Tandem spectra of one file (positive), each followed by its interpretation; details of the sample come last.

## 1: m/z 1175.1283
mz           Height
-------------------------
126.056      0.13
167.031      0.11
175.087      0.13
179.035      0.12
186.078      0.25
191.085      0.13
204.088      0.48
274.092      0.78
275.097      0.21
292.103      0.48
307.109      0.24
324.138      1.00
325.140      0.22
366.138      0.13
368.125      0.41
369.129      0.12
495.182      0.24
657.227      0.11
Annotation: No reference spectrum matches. No formula scored well. Small ions: 126.056 C6H8NO2+. Eluted at 1.7 min.

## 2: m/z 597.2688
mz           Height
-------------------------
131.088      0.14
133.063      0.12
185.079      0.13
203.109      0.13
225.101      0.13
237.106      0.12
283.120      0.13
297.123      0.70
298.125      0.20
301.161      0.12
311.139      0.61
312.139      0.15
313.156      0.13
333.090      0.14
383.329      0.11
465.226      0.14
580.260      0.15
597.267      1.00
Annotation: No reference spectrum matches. No formula scored well. Neutral losses: C5H8O4 to 465.226. Eluted at 3.0 min.

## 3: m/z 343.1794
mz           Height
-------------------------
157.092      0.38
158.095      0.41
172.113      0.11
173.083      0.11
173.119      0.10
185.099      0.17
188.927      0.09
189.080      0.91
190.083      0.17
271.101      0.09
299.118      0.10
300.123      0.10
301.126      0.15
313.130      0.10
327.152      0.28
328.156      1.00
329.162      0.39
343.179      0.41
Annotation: Fragments: 299.118 C20H15N2O+, 158.095 C11H12N+. Ion C23H23N2O+, likely [M+H]+ of C23H22N2O; structure open. Eluted at 4.8 min.

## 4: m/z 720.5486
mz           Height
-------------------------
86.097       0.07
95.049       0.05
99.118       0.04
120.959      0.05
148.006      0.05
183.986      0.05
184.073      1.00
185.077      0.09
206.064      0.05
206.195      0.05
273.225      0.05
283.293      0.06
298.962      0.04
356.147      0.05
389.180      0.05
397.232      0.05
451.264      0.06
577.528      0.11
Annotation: Peaks explained: 577.528 C34H74O4P+, 184.073 C5H15NO4P+. Probably PC 31:0, C39H78NO8P, as [M+H]+. Eluted at 5.2 min.

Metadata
Source: Mus musculus
Mass spectrometer: impact
Genotype: ApoE knockout
Material: feces
Project: ApoE-Knockout Mice Hypoxia Antibiotics
